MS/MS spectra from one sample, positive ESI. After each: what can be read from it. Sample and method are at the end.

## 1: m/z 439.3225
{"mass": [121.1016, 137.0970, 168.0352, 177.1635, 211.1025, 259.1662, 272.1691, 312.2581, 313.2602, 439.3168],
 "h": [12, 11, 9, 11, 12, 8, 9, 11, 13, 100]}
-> Small ions: 137.0970 C9H13O+, 121.1016 C9H13+. Observed at 7.3 min.

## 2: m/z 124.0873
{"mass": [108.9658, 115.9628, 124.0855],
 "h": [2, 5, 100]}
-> Tentative composition C6H10N3+. A better scan would help confirm this. Observed at 7.3 min.

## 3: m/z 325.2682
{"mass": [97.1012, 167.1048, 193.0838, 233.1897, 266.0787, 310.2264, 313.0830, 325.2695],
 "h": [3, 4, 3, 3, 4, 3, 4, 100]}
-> Tentative composition C18H38NaO3+. Another ion of the same compound would help confirm this. Observed at 7.3 min.

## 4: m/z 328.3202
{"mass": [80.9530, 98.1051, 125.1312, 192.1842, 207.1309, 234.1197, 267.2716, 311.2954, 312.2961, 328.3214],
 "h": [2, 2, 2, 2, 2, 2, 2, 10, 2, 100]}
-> Composition C20H42NO2+; not identified further. Observed at 7.4 min.

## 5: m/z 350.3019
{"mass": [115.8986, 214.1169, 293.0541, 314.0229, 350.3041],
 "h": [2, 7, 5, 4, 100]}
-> Composition C20H41NNaO2+; not identified further. Another ion of the same compound would help confirm this. Observed at 7.4 min.

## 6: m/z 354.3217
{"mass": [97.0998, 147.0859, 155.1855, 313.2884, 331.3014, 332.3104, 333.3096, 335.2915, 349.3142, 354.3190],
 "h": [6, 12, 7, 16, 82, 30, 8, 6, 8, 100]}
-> Small ions: 97.0998 C7H13+. Observed at 7.4 min.

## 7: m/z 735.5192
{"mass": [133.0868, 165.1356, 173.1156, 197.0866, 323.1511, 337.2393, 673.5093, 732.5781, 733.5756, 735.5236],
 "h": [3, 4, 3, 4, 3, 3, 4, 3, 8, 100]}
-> Tentative composition C37H76NaO12+. Another ion of the same compound would help confirm this. Observed at 7.4 min.

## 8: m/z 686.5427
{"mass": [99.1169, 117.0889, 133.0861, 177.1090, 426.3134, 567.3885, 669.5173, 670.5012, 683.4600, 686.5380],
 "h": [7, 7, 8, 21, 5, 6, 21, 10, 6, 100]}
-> Tentative composition C35H76NO11+. A better scan would help confirm this. Observed at 7.4 min.

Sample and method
Species: Homo sapiens
Acquired on: maXis
Study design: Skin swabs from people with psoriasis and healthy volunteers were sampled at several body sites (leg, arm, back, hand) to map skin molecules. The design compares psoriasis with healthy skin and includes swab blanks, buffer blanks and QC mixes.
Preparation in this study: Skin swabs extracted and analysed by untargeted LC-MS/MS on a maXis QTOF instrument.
Clinical group: psoriasis
Material: skin swab
Dataset: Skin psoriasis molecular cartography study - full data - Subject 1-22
